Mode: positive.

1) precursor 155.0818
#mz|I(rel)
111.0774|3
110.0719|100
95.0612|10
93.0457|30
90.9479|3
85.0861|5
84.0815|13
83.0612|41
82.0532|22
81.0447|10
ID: Composition C7H11N2O2+; not identified further. RT = 13 s.
Peaks: 81.0447 = C4H5N2+ (loss of C3H6O2) | 83.0612 = C4H7N2+ (loss of C3H4O2) | 84.0815 = C5H10N+ (loss of C2HNO2) | 93.0457 = C5H5N2+ (loss of C2H6O2) | 95.0612 = C5H7N2+ (loss of C2H4O2)

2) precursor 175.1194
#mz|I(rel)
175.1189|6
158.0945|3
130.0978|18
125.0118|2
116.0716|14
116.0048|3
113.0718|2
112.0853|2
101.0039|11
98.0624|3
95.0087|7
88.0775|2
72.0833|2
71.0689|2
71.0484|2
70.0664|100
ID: Tentatively Arginine, NC(N)=NCCCC(N)C(=O)O or a related isomer (C6H14N4O2, [M+H]+). Likely class: Carboxylic acids and derivatives. A better scan would help confirm this. RT = 16 s.
Structure candidates for C6H14N4O2 [M+H]+, most likely first: 0.45 Arginine, NC(N)=NCCCC(N)C(=O)O | 0.55 none of these
Peaks: 70.0664 = C4H8N+ | 116.0716 = C5H10NO2+ (loss of CH5N3) | 130.0978 = C5H12N3O+ (loss of CH3NO) | 175.1189 = C6H15N4O2+ precursor

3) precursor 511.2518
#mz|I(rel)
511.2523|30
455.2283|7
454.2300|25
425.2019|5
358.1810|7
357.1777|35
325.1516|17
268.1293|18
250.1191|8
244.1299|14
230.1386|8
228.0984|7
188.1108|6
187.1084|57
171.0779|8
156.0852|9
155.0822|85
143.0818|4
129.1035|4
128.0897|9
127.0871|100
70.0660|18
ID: Tentatively CC(NC(=O)C1CCCN1C(=O)CNC(=O)C1CC(O)CN1C(=O)C1CCCN1C(=O)CN)C(=O)O or a related isomer (C22H34N6O8, [M+H]+). Likely class: Polypeptides. RT = 31 s.
Structure candidates for C22H34N6O8 [M+H]+, most likely first: 0.62 CC(NC(=O)C1CCCN1C(=O)CNC(=O)C1CC(O)CN1C(=O)C1CCCN1C(=O)CN)C(=O)O | 0.38 none of these
Peaks: 70.0660 = C4H8N+ | 127.0871 = C6H11N2O+ | 129.1035 = C6H13N2O+ | 143.0818 = C6H11N2O2+ | 155.0822 = C7H11N2O2+ | 171.0779 = C7H11N2O3+ | 187.1084 = C8H15N2O3+ | 228.0984 = C9H14N3O4+ | 244.1299 = C10H18N3O4+ | 250.1191 = C12H16N3O3+ | 325.1516 = C14H21N4O5+ | 357.1777 = C15H25N4O6+ | 454.2300 = C20H32N5O7+ (loss of C2H3NO) | 511.2523 = C22H35N6O8+ precursor

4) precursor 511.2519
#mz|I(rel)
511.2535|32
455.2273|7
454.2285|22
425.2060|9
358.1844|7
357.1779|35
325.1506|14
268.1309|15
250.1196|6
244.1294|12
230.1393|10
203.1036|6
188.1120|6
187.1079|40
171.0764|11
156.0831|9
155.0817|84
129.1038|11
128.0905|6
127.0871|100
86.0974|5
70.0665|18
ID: Tentatively CC(NC(=O)C1CCCN1C(=O)CNC(=O)C1CC(O)CN1C(=O)C1CCCN1C(=O)CN)C(=O)O or a related isomer (C22H34N6O8, [M+H]+). RT = 33 s.
Structure candidates for C22H34N6O8 [M+H]+, most likely first: 0.67 CC(NC(=O)C1CCCN1C(=O)CNC(=O)C1CC(O)CN1C(=O)C1CCCN1C(=O)CN)C(=O)O | 0.33 none of these
Peaks: 86.0974 = C5H12N+ | 127.0871 = C6H11N2O+ | 129.1038 = C6H13N2O+ | 155.0817 = C7H11N2O2+ | 171.0764 = C7H11N2O3+ | 187.1079 = C8H15N2O3+ | 203.1036 = C8H15N2O4+ | 230.1393 = C11H20NO4+ | 244.1294 = C10H18N3O4+ | 250.1196 = C12H16N3O3+ | 268.1309 = C12H18N3O4+ | 325.1506 = C14H21N4O5+ | 357.1779 = C15H25N4O6+ | 425.2060 = C19H29N4O7+ (loss of C3H6N2O) | 455.2273 = C19H31N6O7+ (loss of C3H4O) | 511.2535 = C22H35N6O8+ precursor

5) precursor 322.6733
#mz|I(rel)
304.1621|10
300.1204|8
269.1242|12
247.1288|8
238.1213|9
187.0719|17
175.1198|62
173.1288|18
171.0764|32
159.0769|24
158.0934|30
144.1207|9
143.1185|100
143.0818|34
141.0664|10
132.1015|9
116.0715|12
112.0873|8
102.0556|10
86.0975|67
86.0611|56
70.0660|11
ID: Low-mass fragments fit 116.0715 C5H10NO2+, 112.0873 C5H10N3+, 102.0556 C4H8NO2+, 86.0975 C5H12N+, 86.0611 C4H8NO+, 70.0660 C4H8N+. No confident formula. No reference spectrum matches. RT = 42 s

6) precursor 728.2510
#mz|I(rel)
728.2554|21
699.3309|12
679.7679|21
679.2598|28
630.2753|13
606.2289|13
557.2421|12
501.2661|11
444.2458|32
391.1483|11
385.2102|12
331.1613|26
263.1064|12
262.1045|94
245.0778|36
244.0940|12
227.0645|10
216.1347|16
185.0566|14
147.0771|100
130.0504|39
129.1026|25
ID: Mass differences fit H3PO4 to 630.2753. Low-mass fragments fit 147.0771 C5H11N2O3+, 130.0504 C5H8NO3+. No confident formula. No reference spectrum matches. RT = 44 s

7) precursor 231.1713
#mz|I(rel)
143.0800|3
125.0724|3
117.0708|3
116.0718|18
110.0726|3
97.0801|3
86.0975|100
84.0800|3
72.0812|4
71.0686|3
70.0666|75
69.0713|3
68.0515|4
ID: C11H23N2O3+; most likely C11H22N2O3 as [M+H]+. No structure assigned. A better scan would help confirm this. RT = 47 s.
Peaks: 86.0975 = C5H12N+ | 116.0718 = C5H10NO2+

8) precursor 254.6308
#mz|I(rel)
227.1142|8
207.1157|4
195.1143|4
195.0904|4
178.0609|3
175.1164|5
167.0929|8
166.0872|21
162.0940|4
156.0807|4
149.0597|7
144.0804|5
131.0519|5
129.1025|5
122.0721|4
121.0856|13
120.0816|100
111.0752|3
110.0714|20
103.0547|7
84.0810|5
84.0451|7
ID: No confident formula. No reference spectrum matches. RT = 50 s

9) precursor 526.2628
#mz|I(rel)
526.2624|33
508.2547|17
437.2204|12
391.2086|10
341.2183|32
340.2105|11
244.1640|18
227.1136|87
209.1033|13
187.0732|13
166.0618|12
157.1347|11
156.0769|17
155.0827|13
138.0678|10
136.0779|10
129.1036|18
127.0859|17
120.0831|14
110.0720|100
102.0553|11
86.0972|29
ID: C22H36N7O8+; most likely C22H35N7O8 as [M+H]+. No structure assigned. Likely class: Polypeptides. A better scan would help confirm this. RT = 50 s.
Structure candidates for C22H35N7O8 [M+H]+, most likely first: 0.12 CCC(C)C(NC(=O)CNC(=O)C(N)CCC(=O)O)C(=O)NC(Cc1cnc[nH]1)C(=O)NC(C)C(=O)O (in silico) | 0.07 CC(C)CC(NC(=O)CNC(=O)C(N)CCC(=O)O)C(=O)NC(Cc1cnc[nH]1)C(=O)NC(C)C(=O)O | 0.81 none of these
Peaks: 86.0972 = C5H12N+ | 102.0553 = C4H8NO2+ | 110.0720 = C5H8N3+ | 129.1036 = C6H13N2O+ | 155.0827 = C7H11N2O2+ | 156.0769 = C6H10N3O2+ | 157.1347 = C8H17N2O+ | 166.0618 = C7H8N3O2+ | 187.0732 = C8H7N6+ | 437.2204 = C22H27N7O3+• | 508.2547 = C22H34N7O7+ (loss of H2O) | 526.2624 = C22H36N7O8+ precursor

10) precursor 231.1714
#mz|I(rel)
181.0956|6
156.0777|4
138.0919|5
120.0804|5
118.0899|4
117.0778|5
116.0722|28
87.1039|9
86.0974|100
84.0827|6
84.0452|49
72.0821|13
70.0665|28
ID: C11H23N2O3+; most likely C11H22N2O3 as [M+H]+. No structure assigned. Likely class: Carboxylic acids and derivatives. A better scan would help confirm this. RT = 55 s.
Peaks: 84.0452 = C4H6NO+ | 86.0974 = C5H12N+ | 120.0804 = C8H10N+ | 138.0919 = C8H12NO+ (loss of C3H11NO2)

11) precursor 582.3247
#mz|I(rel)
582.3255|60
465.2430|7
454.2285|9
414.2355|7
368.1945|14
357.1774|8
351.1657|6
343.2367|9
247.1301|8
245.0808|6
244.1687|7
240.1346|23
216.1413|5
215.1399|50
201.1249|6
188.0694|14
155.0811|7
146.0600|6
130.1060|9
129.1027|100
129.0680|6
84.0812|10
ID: C26H44N7O8+; most likely C26H43N7O8 as [M+H]+. No structure assigned. RT = 56 s.
Structure candidates for C26H43N7O8 [M+H]+, most likely first: 0.14 CC(C)C(NC(=O)C1CCCN1C(=O)C(CCCCN)NC(=O)C(CCC(N)=O)NC(=O)C1CCC(=O)N1)C(=O)O (in silico) | 0.86 none of these
Peaks: 84.0812 = C5H10N+ | 129.1027 = C6H13N2O+ | 146.0600 = C9H8NO+ | 188.0694 = C7H6N7+ | 201.1249 = C9H17N2O3+ | 215.1399 = C10H19N2O3+ | 240.1346 = C11H18N3O3+ | 357.1774 = C15H25N4O6+ | 368.1945 = C16H26N5O5+ | 414.2355 = C18H32N5O6+ | 582.3255 = C26H44N7O8+ precursor

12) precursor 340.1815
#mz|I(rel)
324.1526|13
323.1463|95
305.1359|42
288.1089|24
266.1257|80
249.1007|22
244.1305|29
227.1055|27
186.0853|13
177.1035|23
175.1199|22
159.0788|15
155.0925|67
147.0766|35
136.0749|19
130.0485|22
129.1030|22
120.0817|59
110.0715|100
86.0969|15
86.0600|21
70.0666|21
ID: Low-mass fragments fit 147.0766 C5H11N2O3+, 129.1030 C6H13N2O+, 120.0817 C8H10N+, 110.0715 C5H8N3+, 86.0969 C5H12N+, 86.0600 C4H8NO+. No confident formula. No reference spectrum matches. RT = 67 s

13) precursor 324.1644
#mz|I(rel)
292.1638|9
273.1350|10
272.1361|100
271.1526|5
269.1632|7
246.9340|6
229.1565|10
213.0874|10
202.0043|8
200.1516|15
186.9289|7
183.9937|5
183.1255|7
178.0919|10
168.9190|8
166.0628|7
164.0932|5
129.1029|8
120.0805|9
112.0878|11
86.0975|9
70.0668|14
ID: Low-mass fragments fit 129.1029 C6H13N2O+, 120.0805 C8H10N+, 86.0975 C5H12N+. No confident formula. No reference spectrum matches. RT = 67 s

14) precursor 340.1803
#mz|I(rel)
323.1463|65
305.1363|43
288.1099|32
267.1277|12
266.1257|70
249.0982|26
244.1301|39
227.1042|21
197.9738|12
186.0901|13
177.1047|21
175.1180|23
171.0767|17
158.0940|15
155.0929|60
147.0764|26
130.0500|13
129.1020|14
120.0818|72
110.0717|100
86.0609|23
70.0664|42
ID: Low-mass fragments fit 155.0929 C6H11N4O+, 130.0500 C5H8NO3+, 120.0818 C8H10N+, 110.0717 C5H8N3+, 86.0609 C4H8NO+. No confident formula. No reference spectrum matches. RT = 68 s

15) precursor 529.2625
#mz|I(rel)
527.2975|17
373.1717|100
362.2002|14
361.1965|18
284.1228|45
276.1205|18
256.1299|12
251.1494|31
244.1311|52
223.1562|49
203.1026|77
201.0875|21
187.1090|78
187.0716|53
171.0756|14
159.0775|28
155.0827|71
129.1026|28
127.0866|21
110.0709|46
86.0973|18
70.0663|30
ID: Tentative composition C22H37N6O9+. A better scan would help confirm this. RT = 69 s.
Peaks: 70.0663 = C4H8N+ | 86.0973 = C5H12N+ | 110.0709 = C5H8N3+ | 127.0866 = C6H11N2O+ | 129.1026 = C6H13N2O+ | 155.0827 = C7H11N2O2+ | 159.0775 = C6H11N2O3+ | 171.0756 = C5H9N5O2+• | 187.0716 = C7H11N2O4+ | 187.1090 = C8H15N2O3+ | 201.0875 = C8H13N2O4+ | 203.1026 = C8H15N2O4+ | 244.1311 = C10H18N3O4+ | 251.1494 = C11H23O6+ | 256.1299 = C11H18N3O4+ | 276.1205 = C10H18N3O6+ | 362.2002 = C21H24N5O+ | 373.1717 = C15H25N4O7+

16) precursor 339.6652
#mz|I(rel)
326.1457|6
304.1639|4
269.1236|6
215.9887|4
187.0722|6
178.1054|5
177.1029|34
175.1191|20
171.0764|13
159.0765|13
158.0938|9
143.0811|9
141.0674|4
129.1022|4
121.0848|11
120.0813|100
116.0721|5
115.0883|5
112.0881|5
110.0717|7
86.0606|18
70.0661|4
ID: Low-mass fragments fit 120.0813 C8H10N+, 110.0717 C5H8N3+, 86.0606 C4H8NO+. No confident formula. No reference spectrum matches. RT = 73 s

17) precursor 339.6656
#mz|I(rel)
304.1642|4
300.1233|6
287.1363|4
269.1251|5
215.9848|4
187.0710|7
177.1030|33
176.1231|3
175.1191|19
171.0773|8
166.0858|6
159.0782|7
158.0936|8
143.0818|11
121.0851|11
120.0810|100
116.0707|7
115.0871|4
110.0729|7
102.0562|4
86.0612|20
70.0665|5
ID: Low-mass fragments fit 120.0810 C8H10N+, 116.0707 C5H10NO2+, 86.0612 C4H8NO+. No confident formula. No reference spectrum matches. RT = 75 s

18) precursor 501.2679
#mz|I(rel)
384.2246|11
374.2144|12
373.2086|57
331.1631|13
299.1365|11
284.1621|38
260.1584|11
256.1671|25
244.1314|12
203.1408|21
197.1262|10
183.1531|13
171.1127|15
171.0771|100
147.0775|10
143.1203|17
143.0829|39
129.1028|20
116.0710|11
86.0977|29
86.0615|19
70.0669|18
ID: C21H37N6O8+; most likely C21H36N6O8 as [M+H]+. No structure assigned. RT = 76 s.
Structure candidates for C21H36N6O8 [M+H]+, most likely first: 0.11 CCC(C)C(NC(=O)CNC(=O)C1CC(O)CN1C(=O)C(C)NC(=O)CN)C(=O)NC(C)C(=O)O (in silico) | 0.89 none of these
Peaks: 86.0977 = C5H12N+ | 116.0710 = C5H10NO2+ | 129.1028 = C6H13N2O+ | 143.0829 = C6H11N2O2+ | 147.0775 = C5H11N2O3+ | 171.0771 = C7H11N2O3+ | 171.1127 = C8H15N2O2+ | 197.1262 = C5H17N4O4+ | 203.1408 = C9H19N2O3+ | 256.1671 = C12H22N3O3+ | 284.1621 = C13H22N3O4+ | 299.1365 = C12H19N4O5+ | 331.1631 = C13H23N4O6+ | 373.2086 = C16H29N4O6+ | 384.2246 = C17H30N5O5+

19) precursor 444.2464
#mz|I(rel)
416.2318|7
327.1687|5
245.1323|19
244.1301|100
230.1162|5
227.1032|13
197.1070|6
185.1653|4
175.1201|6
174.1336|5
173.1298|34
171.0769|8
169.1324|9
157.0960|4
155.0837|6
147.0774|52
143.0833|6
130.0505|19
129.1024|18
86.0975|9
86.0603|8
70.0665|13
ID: Tentative composition C19H34N5O7+. RT = 77 s.
Peaks: 86.0603 = C4H8NO+ | 86.0975 = C5H12N+ | 129.1024 = C6H13N2O+ | 130.0505 = C5H8NO3+ | 147.0774 = C5H11N2O3+ | 171.0769 = C7H11N2O3+ | 173.1298 = C8H17N2O2+ | 175.1201 = C6H15N4O2+ | 185.1653 = C10H21N2O+ | 227.1032 = C10H15N2O4+ | 244.1301 = C10H18N3O4+ | 327.1687 = C14H23N4O5+

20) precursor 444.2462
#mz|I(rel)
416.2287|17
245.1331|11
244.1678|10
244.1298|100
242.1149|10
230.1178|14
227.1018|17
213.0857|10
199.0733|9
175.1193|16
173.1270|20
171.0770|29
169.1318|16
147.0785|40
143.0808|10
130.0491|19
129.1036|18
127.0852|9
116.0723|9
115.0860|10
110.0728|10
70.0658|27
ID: Tentative composition C19H34N5O7+. RT = 78 s.
Peaks: 70.0658 = C4H8N+ | 129.1036 = C6H13N2O+ | 171.0770 = C7H11N2O3+ | 175.1193 = C6H15N4O2+ | 199.0733 = C8H11N2O4+ | 230.1178 = C14H16NO2+ | 242.1149 = C10H16N3O4+ | 244.1298 = C10H18N3O4+ | 416.2287 = C18H32N4O7+•

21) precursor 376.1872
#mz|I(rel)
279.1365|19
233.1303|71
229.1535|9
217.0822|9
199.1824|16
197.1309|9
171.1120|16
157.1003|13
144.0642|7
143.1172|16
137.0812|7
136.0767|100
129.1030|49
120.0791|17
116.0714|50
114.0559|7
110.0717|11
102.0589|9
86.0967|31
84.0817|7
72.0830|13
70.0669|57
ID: Tentatively Pro-Tyr-Pro, O=C(NC(Cc1ccc(O)cc1)C(=O)N1CCCC1C(=O)O)C1CCCN1 or a related isomer (C19H25N3O5, [M+H]+). A better scan would help confirm this. RT = 81 s.
Structure candidates for C19H25N3O5 [M+H]+, most likely first: 0.23 Pro-Tyr-Pro, O=C(NC(Cc1ccc(O)cc1)C(=O)N1CCCC1C(=O)O)C1CCCN1 | 0.03 Tyr-Pro-Pro, NC(Cc1ccc(O)cc1)C(=O)N1CCCC1C(=O)N1CCCC1C(=O)O | 0.74 none of these
Peaks: 84.0817 = C5H10N+ | 86.0967 = C5H12N+ | 110.0717 = C5H8N3+ | 114.0559 = C5H8NO2+ | 116.0714 = C5H10NO2+ | 129.1030 = C6H13N2O+ | 136.0767 = C8H10NO+ | 217.0822 = C8H13N2O5+ | 233.1303 = C13H17N2O2+ | 279.1365 = C14H19N2O4+ (loss of C5H7NO)

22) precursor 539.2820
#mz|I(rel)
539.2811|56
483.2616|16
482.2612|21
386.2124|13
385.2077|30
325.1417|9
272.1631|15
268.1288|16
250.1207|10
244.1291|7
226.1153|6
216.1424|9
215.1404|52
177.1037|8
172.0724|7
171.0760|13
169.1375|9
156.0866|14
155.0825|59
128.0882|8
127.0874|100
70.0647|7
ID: Low-mass fragments fit 155.0825 C7H11N2O2+, 127.0874 C6H11N2O+, 70.0647 C4H8N+. No confident formula. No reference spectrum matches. RT = 85 s

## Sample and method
Sample origin: Akkermansia muciniphila
Mass spectrometer: impact HD
Extract: methanol-water (1:1)
Material: bacterial culture
Treatment: reference chemical compound mix
Time: 48 h
Strain: ATCC BAA-835
Setting: anaerobic
Medium: diluted BHI
Project: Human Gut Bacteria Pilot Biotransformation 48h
